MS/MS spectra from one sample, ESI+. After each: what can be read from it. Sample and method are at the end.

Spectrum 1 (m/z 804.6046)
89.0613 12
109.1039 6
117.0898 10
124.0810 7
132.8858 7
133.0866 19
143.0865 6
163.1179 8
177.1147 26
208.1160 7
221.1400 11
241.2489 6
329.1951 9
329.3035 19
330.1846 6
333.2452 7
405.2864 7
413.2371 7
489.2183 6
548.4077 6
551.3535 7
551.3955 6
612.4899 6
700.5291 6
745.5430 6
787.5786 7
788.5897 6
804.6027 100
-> Neutral losses: NH3 to 787.5786. By mass alone: 143.0865 C11H11+. tR 7.4 min.

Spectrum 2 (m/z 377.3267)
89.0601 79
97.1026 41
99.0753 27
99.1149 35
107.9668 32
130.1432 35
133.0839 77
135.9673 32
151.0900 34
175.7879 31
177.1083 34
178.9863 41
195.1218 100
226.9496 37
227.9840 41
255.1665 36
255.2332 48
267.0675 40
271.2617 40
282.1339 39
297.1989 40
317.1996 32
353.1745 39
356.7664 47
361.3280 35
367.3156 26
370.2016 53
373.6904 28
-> Ion formula C21H45O5+; adduct and structure open. A better scan would help confirm this. Much of the strong signal is not assigned to this ion. tR 7.3 min.

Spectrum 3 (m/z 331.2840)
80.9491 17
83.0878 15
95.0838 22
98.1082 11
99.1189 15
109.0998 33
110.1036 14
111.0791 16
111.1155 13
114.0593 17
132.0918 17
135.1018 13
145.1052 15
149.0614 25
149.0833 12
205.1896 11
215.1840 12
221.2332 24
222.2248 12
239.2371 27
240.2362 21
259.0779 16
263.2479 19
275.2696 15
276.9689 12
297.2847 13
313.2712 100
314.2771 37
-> Ion formula C19H39O4+; adduct and structure open. Much of the strong signal is not assigned to this ion. tR 7.3 min.

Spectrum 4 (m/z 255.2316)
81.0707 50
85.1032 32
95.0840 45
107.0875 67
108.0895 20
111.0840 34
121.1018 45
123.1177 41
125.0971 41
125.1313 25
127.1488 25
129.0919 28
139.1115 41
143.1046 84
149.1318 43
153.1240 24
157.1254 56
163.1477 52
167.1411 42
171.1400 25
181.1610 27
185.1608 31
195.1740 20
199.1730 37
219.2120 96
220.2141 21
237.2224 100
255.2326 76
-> Ion formula C16H31O2+; adduct and structure open. tR 7.4 min.

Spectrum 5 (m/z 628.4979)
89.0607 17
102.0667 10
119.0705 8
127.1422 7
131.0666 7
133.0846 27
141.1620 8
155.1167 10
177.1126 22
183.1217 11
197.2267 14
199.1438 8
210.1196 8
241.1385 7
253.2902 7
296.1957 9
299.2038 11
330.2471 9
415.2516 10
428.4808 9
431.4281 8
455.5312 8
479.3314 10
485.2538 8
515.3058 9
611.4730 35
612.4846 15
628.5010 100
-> Tentative composition C32H70NO10+. tR 7.5 min.

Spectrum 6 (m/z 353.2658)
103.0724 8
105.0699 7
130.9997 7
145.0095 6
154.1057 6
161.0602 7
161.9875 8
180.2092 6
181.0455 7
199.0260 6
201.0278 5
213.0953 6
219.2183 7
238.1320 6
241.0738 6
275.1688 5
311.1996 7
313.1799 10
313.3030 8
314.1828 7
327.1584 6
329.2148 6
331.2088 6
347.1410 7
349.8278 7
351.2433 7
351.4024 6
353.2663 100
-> Ion formula C19H38NaO4+; adduct and structure open. Another ion of the same compound would help confirm this. tR 7.4 min.

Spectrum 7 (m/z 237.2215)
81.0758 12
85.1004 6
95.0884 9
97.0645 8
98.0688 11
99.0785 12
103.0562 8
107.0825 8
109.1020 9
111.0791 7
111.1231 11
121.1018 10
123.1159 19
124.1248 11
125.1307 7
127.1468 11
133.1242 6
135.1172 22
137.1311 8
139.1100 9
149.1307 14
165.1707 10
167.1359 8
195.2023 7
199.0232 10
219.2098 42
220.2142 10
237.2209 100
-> Ion formula C16H29O+; adduct and structure open. tR 7.4 min.

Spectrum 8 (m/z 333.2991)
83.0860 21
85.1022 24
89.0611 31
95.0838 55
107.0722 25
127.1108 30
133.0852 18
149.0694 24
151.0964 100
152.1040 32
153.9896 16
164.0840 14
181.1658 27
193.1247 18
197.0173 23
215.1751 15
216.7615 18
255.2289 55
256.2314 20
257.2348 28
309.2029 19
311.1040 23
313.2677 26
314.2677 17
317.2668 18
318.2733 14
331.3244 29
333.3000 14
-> Ion formula C19H41O4+; adduct and structure open. A better scan would help confirm this. Much of the strong signal is not assigned to this ion. tR 7.3 min.

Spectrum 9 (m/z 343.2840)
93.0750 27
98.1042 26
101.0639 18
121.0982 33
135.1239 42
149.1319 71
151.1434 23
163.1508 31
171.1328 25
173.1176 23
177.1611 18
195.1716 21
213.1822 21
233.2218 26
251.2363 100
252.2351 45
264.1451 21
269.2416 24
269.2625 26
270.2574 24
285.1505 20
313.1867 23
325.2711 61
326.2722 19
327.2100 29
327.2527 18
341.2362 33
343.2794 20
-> Ion formula C20H39O4+; adduct and structure open. Much of the strong signal is not assigned to this ion. tR 7.3 min.

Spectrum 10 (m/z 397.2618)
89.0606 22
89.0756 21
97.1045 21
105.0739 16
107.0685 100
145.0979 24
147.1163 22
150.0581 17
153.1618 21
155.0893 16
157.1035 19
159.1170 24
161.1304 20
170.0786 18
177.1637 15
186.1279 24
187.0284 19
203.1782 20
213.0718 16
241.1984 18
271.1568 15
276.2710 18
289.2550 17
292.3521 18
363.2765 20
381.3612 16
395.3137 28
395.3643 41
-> By mass alone: 159.1170 C12H15+, 89.0606 C4H9O2+. Possible markers: 89.0606 (polyethylene glycol unit). tR 7.4 min.

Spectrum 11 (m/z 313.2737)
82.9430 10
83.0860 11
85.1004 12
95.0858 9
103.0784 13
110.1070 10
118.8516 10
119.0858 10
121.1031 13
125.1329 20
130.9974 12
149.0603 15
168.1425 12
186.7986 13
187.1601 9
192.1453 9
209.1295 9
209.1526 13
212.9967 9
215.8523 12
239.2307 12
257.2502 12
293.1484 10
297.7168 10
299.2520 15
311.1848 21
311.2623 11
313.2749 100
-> Tentative composition C19H37O3+. A better scan would help confirm this. tR 7.4 min.

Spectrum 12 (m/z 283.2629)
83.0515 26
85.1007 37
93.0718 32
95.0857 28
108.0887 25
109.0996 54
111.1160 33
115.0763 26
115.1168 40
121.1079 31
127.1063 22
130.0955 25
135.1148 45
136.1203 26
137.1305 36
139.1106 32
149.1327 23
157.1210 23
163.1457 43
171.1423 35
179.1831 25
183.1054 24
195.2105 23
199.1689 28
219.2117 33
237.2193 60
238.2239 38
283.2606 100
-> Tentatively the lipid FA 16:1 ethyl ester (C18H34O2, [M+H]+). Much of the strong signal is not assigned to this ion. tR 7.4 min.

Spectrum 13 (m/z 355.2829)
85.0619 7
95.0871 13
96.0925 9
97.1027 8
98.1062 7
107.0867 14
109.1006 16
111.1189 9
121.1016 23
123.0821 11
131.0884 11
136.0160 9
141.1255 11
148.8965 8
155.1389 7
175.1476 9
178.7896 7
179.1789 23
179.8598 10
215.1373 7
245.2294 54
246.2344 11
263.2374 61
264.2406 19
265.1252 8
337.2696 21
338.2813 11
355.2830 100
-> Ion formula C19H40NaO4+; adduct and structure open. Another ion of the same compound would help confirm this. tR 7.3 min.

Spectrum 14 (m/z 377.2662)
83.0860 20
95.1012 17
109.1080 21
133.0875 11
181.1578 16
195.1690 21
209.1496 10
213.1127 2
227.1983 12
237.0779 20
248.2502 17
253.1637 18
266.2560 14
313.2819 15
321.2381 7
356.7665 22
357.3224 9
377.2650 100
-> Tentative composition C21H38NaO4+. Another ion of the same compound would help confirm this. tR 7.3 min.

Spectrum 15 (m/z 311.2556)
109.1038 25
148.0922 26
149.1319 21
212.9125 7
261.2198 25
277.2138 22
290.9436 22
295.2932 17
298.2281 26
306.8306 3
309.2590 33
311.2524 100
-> Ion formula C17H36NaO3+; adduct and structure open. Another ion of the same compound would help confirm this. tR 7.3 min.

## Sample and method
Organism: Homo sapiens
MS platform: maXis
Sample metadata: material: skin swab, Face; time: week 6.5; clinical group: healthy; method: C18 positive ESI, maXis Q-TOF; treatment: common beauty products applied
Project: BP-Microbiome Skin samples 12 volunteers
